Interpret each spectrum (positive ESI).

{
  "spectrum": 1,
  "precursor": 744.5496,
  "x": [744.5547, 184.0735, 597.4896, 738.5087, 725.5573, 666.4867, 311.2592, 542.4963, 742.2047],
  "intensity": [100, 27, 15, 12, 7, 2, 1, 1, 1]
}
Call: Best ion formula, uncertain: C41H79NO8P+. RT = 352 s.
Fragment ions: 744.5547 = C41H79NO8P+ precursor; 666.4867 = C38H69NO6P+ (C3H10O2 lost); 597.4896 = C39H65O4+; 311.2592 = C19H35O3+; 184.0735 = C5H15NO4P+

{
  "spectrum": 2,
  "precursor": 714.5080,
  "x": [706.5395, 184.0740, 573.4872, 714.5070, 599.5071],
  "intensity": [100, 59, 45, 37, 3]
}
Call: Best ion formula, uncertain: C39H73NO8P+. This scan alone may not settle the call. RT = 354 s.
Fragment ions: 714.5070 = C39H73NO8P+ precursor; 573.4872 = C37H65O4+; 184.0740 = C5H15NO4P+

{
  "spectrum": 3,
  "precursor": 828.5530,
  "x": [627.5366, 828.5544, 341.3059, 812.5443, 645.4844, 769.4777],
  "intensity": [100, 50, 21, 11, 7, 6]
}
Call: Ion C46H80NNaO8P+, likely [M+Na]+ of C46H80NO8P; structure open. Class: Glycerophospholipids. This scan alone may not settle the call. RT = 355 s.
Fragment ions: 828.5544 = C46H80NNaO8P+ precursor; 769.4777 = C43H71NaO8P+ (C3H9N lost); 627.5366 = C41H71O4+; 341.3059 = C21H41O3+

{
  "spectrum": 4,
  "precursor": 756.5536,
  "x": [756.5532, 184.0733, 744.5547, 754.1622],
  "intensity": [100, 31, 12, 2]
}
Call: Ion C42H79NO8P+, likely [M+H]+ of C42H78NO8P; structure open. Class: Glycerophospholipids. RT = 362 s.
Fragment ions: 756.5532 = C42H79NO8P+ precursor; 184.0733 = C5H15NO4P+

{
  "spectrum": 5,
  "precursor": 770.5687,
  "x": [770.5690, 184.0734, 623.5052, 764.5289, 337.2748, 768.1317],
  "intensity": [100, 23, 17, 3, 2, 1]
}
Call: Best ion formula, uncertain: C43H81NO8P+. Class: Glycerophospholipids. RT = 362 s.
Fragment ions: 770.5690 = C43H81NO8P+ precursor; 623.5052 = C41H67O4+; 337.2748 = C21H37O3+; 184.0734 = C5H15NO4P+

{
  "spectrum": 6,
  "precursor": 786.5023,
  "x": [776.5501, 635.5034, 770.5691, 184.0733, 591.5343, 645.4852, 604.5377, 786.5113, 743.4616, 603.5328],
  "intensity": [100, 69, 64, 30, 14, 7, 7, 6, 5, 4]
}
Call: Composition C43H74NNaO8P+; not identified further. Another ion of the same compound would help confirm this. RT = 363 s

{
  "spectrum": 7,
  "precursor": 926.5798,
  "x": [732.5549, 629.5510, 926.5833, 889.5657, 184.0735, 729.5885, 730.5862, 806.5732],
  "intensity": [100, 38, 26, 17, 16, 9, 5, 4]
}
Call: Best ion formula, uncertain: C49H85NO13P+. This scan alone may not settle the call. RT = 368 s.
Fragment ions: 926.5833 = C49H85NO13P+ precursor; 806.5732 = C46H81NO8P+; 730.5862 = C41H80NO9+; 729.5885 = C42H81O9+; 629.5510 = C41H73O4+; 184.0735 = C5H15NO4P+

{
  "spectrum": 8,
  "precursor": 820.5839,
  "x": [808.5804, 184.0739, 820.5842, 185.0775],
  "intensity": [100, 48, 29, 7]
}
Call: Best ion formula, uncertain: C47H83NO8P+. RT = 370 s

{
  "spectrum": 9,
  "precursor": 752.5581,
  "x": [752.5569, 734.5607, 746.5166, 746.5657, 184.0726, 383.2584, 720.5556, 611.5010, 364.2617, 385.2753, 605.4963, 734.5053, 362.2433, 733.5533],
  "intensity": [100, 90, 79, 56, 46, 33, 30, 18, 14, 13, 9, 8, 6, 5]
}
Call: Best ion formula, uncertain: C43H79NO7P+. Much of the strong signal is not assigned to this ion. RT = 373 s

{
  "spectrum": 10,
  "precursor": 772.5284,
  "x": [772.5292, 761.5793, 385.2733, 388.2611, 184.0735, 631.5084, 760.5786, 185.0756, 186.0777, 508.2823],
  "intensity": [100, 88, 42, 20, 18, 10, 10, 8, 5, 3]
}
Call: Composition C45H75NO7P+; not identified further. RT = 374 s

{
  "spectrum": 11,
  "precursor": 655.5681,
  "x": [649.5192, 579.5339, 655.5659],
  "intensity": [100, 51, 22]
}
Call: Likely inorganic or metal-containing ion. This scan alone may not settle the call. RT = 382 s

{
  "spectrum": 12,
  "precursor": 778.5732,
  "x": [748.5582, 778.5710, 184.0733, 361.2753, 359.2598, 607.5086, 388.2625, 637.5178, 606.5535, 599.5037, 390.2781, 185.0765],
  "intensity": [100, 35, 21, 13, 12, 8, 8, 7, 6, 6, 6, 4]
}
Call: Best ion formula, uncertain: C45H81NO7P+. This scan alone may not settle the call. RT = 383 s

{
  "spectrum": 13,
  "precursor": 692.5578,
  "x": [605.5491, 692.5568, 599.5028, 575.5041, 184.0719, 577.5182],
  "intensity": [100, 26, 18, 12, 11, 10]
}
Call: Likely inorganic or metal-containing ion. RT = 384 s

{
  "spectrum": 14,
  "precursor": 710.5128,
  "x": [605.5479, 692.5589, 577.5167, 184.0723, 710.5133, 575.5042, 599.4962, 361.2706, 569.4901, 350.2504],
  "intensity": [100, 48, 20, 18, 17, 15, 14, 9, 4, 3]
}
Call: Best ion formula, uncertain: C40H73NO7P+. Class: Glycerophospholipids. This scan alone may not settle the call. RT = 384 s.
Fragment ions: 710.5133 = C40H73NO7P+ precursor; 605.5479 = C39H73O4+; 577.5167 = C37H69O4+; 575.5042 = C37H67O4+; 184.0723 = C9H12O4+•

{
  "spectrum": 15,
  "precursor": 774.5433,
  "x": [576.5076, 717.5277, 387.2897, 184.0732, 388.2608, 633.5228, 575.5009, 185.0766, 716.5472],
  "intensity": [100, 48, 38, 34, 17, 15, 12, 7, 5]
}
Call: Best ion formula, uncertain: C45H77NO7P+. RT = 387 s

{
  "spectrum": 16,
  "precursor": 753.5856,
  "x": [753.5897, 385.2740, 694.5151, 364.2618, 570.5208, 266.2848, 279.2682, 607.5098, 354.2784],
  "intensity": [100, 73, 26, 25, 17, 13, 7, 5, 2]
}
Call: A weak lead: SM 36:1;O2, C41H83N2O6P, [M+Na]+. RT = 392 s.
Fragment ions: 753.5897 = C41H83N2NaO6P+ precursor; 694.5151 = C38H74NNaO6P+ (C3H9N lost); 570.5208 = C36H69NNaO2+; 279.2682 = C19H35O+; 266.2848 = C18H36N+

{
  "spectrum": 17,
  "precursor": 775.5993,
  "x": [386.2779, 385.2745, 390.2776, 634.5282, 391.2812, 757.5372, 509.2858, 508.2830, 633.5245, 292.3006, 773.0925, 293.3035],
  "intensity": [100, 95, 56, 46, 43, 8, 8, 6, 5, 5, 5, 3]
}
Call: A weak lead: PC 34:2, C42H80NO8P, [M+NH4]+. This scan alone may not settle the call. RT = 398 s.
Fragment ions: 385.2745 = C25H37O3+; 292.3006 = C20H38N+

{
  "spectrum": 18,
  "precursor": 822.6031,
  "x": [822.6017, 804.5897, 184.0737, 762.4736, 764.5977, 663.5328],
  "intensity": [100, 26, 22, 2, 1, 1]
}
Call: Best ion formula, uncertain: C47H85NO8P+. RT = 401 s.
Fragment ions: 822.6017 = C47H85NO8P+ precursor; 804.5897 = C47H83NO7P+ (H2O lost); 764.5977 = C45H83NO6P+ (C2H2O2 lost); 184.0737 = C5H15NO4P+

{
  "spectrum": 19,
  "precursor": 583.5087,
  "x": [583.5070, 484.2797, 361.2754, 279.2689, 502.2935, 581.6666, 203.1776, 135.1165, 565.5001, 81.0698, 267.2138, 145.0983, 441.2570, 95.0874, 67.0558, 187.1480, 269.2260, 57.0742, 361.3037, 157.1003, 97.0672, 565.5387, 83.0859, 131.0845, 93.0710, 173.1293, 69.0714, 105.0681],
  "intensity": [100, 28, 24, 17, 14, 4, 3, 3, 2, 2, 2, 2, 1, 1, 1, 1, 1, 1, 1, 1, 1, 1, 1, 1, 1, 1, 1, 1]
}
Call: Small ions: 135.1165 C10H15+, 81.0698 C6H9+. No confident formula. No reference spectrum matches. RT = 402 s

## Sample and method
Organism or sample type: Rattus norvegicus
Preparation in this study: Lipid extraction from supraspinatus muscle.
Health: rotator cuff tear
Time: 60 days after surgery
Material: supraspinatus muscle
Setting: right shoulder
Project: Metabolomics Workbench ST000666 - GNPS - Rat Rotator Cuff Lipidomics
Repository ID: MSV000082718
